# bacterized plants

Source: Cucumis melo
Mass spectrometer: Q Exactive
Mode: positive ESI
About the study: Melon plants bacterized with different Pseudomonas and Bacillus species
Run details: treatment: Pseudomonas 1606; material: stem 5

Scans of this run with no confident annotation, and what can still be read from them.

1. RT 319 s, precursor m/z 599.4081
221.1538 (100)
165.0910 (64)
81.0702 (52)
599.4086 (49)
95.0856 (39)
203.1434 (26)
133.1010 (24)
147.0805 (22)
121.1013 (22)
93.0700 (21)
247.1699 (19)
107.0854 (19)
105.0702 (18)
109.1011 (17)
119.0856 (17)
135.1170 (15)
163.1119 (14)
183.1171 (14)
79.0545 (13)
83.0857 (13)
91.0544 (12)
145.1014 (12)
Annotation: Tentative composition C40H55O4+.
Peaks:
- 79.0545: C6H7+
- 81.0702: C6H9+
- 83.0857: C6H11+
- 91.0544: C7H7+
- 93.0700: C7H9+
- 95.0856: C7H11+
- 105.0702: C8H9+
- 107.0854: C8H11+
- 109.1011: C8H13+
- 119.0856: C9H11+
- 121.1013: C9H13+
- 133.1010: C10H13+
- 135.1170: C10H15+
- 145.1014: C11H13+
- 147.0805: C10H11O+
- 163.1119: C11H15O+
- 165.0910: C10H13O2+
- 183.1171: C14H15+
- 203.1434: C14H19O+
- 221.1538: C14H21O2+
- 247.1699: C16H23O2+
- 599.4086: precursor

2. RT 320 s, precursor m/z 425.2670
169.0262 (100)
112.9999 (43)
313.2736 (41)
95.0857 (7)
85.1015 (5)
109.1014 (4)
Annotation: Tentatively CCCCCCCCCCCCCCCC(=O)OCC(O)COP(=O)(O)OC or a related isomer (C20H41O7P, [M+H]+). Class: Glycerophospholipids.
Peaks:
- 85.1015: C6H13+
- 95.0857: C7H11+
- 109.1014: C8H13+
- 112.9999: CH6O4P+
- 169.0262: C4H10O5P+
- 313.2736: C19H37O3+
Candidates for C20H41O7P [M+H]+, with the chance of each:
- CCCCCCCCCCCCCCCC(=O)OCC(O)COP(=O)(O)OC, p=62%
- CCCCCCCCCCCCCCCC(=O)OC(CO)COP(=O)(O)OC (in silico), p=5%
- something else, p=33%

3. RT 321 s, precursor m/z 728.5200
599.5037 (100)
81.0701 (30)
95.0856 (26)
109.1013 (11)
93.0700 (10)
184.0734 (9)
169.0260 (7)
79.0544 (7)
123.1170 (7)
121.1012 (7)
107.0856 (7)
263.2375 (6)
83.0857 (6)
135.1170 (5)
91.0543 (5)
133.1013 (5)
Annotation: Tentative composition C40H75NO8P+. Class: Glycerophospholipids.
Peaks:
- 79.0544: C6H7+
- 81.0701: C6H9+
- 83.0857: C6H11+
- 91.0543: C7H7+
- 93.0700: C7H9+
- 95.0856: C7H11+
- 107.0856: C8H11+
- 109.1013: C8H13+
- 121.1012: C9H13+
- 123.1170: C9H15+
- 133.1013: C10H13+
- 135.1170: C10H15+
- 169.0260: C4H10O5P+
- 184.0734: C5H15NO4P+
- 263.2375: C18H31O+
- 599.5037: C39H67O4+

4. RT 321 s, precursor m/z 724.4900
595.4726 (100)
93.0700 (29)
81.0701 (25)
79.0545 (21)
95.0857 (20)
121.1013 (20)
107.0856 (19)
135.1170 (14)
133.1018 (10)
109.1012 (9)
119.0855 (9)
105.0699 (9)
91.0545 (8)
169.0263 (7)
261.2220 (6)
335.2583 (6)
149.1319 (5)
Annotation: Tentative composition C40H71NO8P+.
Peaks:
- 79.0545: C6H7+
- 81.0701: C6H9+
- 91.0545: C7H7+
- 93.0700: C7H9+
- 95.0857: C7H11+
- 105.0699: C8H9+
- 107.0856: C8H11+
- 109.1012: C8H13+
- 119.0855: C9H11+
- 121.1013: C9H13+
- 133.1018: C10H13+
- 135.1170: C10H15+
- 149.1319: C11H17+
- 169.0263: C4H10O5P+
- 261.2220: C18H29O+
- 335.2583: C21H35O3+

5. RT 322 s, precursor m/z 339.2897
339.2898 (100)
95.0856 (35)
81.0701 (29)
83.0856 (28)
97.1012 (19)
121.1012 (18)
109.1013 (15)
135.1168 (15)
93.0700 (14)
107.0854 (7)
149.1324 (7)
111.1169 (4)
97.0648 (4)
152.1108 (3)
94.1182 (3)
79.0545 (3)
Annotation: Ion C21H39O3+, likely [M+H-H2O]+ of C21H40O4; structure open. Class: Glycerolipids.
Peaks:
- 79.0545: C6H7+
- 81.0701: C6H9+
- 83.0856: C6H11+
- 93.0700: C7H9+
- 95.0856: C7H11+
- 97.0648: C6H9O+
- 97.1012: C7H13+
- 107.0854: C8H11+
- 109.1013: C8H13+
- 111.1169: C8H15+
- 121.1012: C9H13+
- 135.1168: C10H15+
- 149.1324: C11H17+
- 339.2898: precursor

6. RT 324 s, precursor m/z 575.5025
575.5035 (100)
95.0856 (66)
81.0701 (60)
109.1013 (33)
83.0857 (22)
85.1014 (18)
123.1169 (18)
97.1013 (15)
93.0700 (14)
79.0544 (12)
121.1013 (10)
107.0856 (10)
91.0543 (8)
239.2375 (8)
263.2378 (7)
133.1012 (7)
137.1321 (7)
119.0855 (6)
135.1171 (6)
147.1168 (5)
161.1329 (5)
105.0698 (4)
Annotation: Tentative composition C37H67O4+. This spectrum alone may not be enough to confirm it.
Peaks:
- 79.0544: C6H7+
- 81.0701: C6H9+
- 83.0857: C6H11+
- 85.1014: C6H13+
- 91.0543: C7H7+
- 93.0700: C7H9+
- 95.0856: C7H11+
- 97.1013: C7H13+
- 105.0698: C8H9+
- 107.0856: C8H11+
- 109.1013: C8H13+
- 119.0855: C9H11+
- 121.1013: C9H13+
- 123.1169: C9H15+
- 133.1012: C10H13+
- 135.1171: C10H15+
- 137.1321: C10H17+
- 147.1168: C11H15+
- 161.1329: C12H17+
- 239.2375: C16H31O+
- 263.2378: C18H31O+
- 575.5035: precursor

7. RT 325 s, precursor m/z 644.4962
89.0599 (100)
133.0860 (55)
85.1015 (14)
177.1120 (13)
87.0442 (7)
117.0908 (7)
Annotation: Tentatively CCCCCCCCCCCCOCCOCCOCCOCCOCCOCCOCCOCCOCCOCCO or a related isomer (C32H66O11, [M+NH4]+). Class: Organooxygen compounds.
Peaks:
- 85.1015: C6H13+
- 87.0442: C4H7O2+
- 89.0599: C4H9O2+
- 117.0908: C6H13O2+
- 133.0860: C6H13O3+
- 177.1120: C8H17O4+
Candidates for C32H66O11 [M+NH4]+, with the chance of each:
- CCCCCCCCCCCCOCCOCCOCCOCCOCCOCCOCCOCCOCCOCCO, p=67%
- CC(C)CC(C)CC(CC(C)C)OCCOCCOCCOCCOCCOCCOCCOCCOCCOCCO, p=3%
- something else, p=30%

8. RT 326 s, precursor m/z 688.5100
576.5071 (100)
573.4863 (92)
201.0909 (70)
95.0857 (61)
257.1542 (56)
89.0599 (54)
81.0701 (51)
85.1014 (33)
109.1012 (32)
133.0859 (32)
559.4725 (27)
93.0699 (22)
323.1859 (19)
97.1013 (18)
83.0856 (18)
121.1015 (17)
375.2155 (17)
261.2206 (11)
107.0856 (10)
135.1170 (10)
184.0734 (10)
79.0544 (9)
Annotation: By mass alone: 135.1170 C10H15+, 133.0859 C6H13O3+, 121.1015 C9H13+, 109.1012 C8H13+, 107.0856 C8H11+, 97.1013 C7H13+, 95.0857 C7H11+, 93.0699 C7H9+, 89.0599 C4H9O2+, 85.1014 C6H13+, 83.0856 C6H11+, 81.0701 C6H9+, 79.0544 C6H7+.
